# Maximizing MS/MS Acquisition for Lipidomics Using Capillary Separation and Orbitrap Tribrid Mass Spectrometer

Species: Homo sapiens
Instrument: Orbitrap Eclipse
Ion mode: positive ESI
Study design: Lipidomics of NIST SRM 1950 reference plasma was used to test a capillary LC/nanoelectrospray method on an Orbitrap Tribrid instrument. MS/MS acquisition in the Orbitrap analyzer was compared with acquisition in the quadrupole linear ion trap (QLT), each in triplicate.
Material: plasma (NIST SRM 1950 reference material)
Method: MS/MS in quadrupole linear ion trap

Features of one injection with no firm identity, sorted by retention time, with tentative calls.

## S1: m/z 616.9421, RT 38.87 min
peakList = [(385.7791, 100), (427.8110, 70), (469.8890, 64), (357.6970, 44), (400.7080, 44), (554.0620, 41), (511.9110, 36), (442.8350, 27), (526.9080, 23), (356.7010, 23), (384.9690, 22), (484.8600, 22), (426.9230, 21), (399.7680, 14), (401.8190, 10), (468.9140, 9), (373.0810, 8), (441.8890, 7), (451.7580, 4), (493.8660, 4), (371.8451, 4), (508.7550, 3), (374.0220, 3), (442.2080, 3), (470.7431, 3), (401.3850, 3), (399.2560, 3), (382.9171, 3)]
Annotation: Reads as inorganic or metal-containing ion.

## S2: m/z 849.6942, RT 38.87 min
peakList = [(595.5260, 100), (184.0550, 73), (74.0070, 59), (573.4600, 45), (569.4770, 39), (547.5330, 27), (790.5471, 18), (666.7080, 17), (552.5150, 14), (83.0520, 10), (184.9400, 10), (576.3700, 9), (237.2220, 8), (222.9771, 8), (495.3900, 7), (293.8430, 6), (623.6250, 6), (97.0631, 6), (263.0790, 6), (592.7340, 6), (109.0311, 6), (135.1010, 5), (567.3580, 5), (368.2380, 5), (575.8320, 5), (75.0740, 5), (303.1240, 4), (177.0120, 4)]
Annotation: Ion formula probably C53H94NaO6+. A better scan would help confirm this.

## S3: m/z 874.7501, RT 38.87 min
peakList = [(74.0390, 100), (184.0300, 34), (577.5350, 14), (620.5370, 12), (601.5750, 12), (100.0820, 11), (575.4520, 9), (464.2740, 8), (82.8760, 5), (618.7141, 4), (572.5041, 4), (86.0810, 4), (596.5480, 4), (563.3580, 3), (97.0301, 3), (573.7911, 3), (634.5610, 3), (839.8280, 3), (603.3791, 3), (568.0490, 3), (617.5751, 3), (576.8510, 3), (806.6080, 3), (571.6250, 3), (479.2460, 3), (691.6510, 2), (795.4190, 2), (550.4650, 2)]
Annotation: Ion formula probably C54H100NO7+. This ion alone may not settle the call.

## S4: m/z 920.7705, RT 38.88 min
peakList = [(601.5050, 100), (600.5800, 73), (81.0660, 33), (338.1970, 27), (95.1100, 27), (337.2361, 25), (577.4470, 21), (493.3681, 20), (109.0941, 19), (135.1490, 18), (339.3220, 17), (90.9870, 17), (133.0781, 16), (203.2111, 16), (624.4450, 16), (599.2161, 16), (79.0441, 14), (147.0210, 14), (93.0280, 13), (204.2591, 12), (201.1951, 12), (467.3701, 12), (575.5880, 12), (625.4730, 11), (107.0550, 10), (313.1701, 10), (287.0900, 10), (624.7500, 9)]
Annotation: Composition C59H102NO6+; not identified further.

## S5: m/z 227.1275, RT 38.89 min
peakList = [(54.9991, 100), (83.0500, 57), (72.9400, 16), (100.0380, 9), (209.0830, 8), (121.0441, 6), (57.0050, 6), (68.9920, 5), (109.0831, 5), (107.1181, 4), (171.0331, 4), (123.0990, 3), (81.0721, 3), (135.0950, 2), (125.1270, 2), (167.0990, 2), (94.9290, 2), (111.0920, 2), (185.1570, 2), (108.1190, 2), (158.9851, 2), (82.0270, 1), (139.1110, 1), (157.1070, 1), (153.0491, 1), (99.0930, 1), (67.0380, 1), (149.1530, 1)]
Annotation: Ion formula probably C12H19O4+. A better scan would help confirm this.

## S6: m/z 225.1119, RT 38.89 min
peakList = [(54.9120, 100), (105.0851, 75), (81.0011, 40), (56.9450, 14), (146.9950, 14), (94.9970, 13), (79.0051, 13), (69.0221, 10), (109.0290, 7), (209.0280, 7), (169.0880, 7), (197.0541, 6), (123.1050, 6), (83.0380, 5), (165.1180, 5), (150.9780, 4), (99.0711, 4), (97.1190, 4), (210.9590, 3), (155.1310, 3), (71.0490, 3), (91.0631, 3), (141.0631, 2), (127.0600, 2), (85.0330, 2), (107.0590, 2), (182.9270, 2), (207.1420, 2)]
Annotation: Composition C12H17O4+; not identified further. A better scan would help confirm this.

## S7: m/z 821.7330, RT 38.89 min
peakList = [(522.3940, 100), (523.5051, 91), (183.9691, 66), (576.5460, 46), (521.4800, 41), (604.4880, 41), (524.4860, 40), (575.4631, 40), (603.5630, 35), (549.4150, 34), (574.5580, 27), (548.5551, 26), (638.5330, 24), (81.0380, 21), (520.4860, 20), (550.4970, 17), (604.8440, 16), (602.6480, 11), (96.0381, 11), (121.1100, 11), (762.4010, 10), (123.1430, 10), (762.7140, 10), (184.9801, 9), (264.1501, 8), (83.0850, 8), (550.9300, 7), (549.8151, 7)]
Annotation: Formula: undetermined. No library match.

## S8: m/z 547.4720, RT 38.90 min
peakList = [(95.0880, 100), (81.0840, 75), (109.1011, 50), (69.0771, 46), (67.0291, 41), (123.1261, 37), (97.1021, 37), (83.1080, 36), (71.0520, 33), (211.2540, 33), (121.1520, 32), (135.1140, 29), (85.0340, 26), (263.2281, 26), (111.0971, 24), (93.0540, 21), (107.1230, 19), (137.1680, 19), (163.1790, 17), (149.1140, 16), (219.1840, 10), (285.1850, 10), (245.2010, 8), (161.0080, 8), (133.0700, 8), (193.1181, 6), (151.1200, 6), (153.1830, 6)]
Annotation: Ion formula probably C35H63O4+.

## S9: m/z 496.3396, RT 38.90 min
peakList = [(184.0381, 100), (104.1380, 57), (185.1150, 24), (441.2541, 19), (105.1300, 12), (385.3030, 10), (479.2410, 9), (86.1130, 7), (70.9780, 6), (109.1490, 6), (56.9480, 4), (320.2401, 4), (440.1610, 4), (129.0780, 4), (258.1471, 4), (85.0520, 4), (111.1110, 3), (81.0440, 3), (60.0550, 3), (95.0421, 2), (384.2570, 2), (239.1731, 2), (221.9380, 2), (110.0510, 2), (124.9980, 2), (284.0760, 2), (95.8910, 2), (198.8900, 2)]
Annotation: Ion formula probably C24H51NO7P+. A better scan would help confirm this. Some main peaks are unassigned, so the spectrum may be mixed.

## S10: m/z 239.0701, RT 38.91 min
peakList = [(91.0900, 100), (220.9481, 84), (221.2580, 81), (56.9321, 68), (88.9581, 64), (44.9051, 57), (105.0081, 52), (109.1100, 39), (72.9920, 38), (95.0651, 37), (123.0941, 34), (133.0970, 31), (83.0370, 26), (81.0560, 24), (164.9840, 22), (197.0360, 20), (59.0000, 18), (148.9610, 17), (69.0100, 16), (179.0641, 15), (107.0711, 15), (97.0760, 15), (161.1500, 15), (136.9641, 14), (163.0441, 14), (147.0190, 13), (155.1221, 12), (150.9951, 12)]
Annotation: Formula: undetermined. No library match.

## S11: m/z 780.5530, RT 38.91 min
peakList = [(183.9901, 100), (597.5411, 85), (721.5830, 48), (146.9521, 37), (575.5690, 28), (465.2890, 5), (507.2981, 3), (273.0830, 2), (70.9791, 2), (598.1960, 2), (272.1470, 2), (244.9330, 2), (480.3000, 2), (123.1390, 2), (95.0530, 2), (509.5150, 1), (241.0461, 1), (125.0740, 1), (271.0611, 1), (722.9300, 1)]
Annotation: Ion formula probably C44H79NO8P+.

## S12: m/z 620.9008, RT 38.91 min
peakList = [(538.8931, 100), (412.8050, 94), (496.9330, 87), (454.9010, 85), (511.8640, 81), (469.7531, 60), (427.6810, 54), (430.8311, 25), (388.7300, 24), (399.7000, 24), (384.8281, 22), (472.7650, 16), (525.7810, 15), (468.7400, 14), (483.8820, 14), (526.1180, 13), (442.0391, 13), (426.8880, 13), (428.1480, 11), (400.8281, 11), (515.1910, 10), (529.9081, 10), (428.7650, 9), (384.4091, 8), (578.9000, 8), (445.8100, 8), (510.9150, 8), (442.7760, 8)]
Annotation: Reads as inorganic or metal-containing ion.

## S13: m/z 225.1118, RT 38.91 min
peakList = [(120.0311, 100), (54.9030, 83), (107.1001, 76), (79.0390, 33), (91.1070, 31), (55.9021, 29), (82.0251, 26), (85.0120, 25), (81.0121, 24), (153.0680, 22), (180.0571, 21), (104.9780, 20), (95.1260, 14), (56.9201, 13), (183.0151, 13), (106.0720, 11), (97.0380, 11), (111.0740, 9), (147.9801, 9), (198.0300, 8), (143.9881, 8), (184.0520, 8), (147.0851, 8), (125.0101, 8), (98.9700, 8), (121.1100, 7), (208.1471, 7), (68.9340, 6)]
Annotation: Composition C12H17O4+; not identified further. A better scan would help confirm this. Some main peaks are unassigned, so the spectrum may be mixed.

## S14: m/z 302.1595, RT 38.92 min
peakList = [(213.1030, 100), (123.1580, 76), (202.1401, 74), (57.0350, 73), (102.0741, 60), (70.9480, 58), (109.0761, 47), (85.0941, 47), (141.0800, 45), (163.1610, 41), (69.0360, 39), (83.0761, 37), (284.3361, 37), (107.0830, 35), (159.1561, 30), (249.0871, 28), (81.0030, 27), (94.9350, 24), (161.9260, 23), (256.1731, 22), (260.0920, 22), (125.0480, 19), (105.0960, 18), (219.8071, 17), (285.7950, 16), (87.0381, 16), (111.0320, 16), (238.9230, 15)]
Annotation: Composition C14H24NO6+; not identified further. A better scan would help confirm this. Some main peaks are unassigned, so the spectrum may be mixed.

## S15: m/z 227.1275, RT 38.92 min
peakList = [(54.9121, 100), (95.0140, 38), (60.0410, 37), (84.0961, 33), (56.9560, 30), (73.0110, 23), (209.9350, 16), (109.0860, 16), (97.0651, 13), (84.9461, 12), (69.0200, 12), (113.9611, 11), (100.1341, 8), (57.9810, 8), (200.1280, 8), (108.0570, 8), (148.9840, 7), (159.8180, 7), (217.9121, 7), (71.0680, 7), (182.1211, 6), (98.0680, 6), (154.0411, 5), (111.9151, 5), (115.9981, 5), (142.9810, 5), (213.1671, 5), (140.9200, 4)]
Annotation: Ion formula probably C12H19O4+. A better scan would help confirm this. Some main peaks are unassigned, so the spectrum may be mixed.
